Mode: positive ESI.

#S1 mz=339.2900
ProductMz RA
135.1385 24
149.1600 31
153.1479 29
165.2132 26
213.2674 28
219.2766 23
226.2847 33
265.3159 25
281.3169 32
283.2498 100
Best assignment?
Ion formula probably C21H39O3+. A better scan would help confirm this. Retention 1789 s.

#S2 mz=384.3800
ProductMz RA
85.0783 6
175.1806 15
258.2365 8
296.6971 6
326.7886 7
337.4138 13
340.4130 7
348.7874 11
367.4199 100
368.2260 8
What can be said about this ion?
Ion formula probably C24H50NO2+. A better scan would help confirm this. Much of the strong signal is not assigned to this ion. Retention 1795 s.

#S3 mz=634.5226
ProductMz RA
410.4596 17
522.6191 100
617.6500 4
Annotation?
Reads as inorganic or metal-containing ion. A better scan would help confirm this. Confidence 0.78. Retention 1800 s.

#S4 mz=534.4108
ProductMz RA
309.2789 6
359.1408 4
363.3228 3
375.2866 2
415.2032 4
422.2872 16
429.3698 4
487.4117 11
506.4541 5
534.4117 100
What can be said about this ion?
Ion C30H57NNaO5+, likely [M+Na]+ of C30H57NO5; structure open. Confidence 0.76. Retention 1800 s.
Annotated peaks: 534.4117: C30H57NNaO5+ (precursor); 422.2872: C22H41NNaO5+; 375.2866: C22H40NaO3+; 363.3228: C22H44NaO2+; 309.2789: C20H37O2+

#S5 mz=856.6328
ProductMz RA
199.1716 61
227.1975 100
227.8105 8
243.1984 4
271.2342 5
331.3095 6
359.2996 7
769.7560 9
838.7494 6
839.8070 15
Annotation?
Ion formula probably C44H90NO14+. A better scan would help confirm this. Much of the strong signal is not assigned to this ion. Retention 1802 s.

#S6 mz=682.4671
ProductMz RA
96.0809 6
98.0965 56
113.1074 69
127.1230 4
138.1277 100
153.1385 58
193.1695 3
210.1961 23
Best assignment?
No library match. No confident formula. Low-mass fragments fit 153.1385 C9H17N2+, 138.1277 C9H16N+, 113.1074 C6H13N2+, 98.0965 C6H12N+, 96.0809 C6H10N+. Retention 1807 s.

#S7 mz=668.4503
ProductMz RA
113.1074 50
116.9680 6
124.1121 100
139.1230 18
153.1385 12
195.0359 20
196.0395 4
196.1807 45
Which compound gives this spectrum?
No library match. No confident formula. Low-mass fragments fit 153.1385 C9H17N2+, 139.1230 C8H15N2+, 124.1121 C8H14N+, 113.1074 C6H13N2+. Retention 1810 s.

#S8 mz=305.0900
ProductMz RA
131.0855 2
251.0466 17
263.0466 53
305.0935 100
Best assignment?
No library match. Candidate ion formulas, none certain: C15H14FN2O4+ (score 0.13, explains 96%); C18H13N2O3+ (score 0.09, explains 87%). Retention 1817 s.

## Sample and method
Source: Homo sapiens
MS platform: LTQ Orbitrap Velos
Study design: Lipidomics of primary human airway epithelial cells infected with icMERS-CoV or mock-infected, sampled over a 0-48 h time course. The study asks how the host lipid profile changes during coronavirus infection.
Material: primary human airway epithelial cells
Treatment: mock infection
Time: 12 h
Method: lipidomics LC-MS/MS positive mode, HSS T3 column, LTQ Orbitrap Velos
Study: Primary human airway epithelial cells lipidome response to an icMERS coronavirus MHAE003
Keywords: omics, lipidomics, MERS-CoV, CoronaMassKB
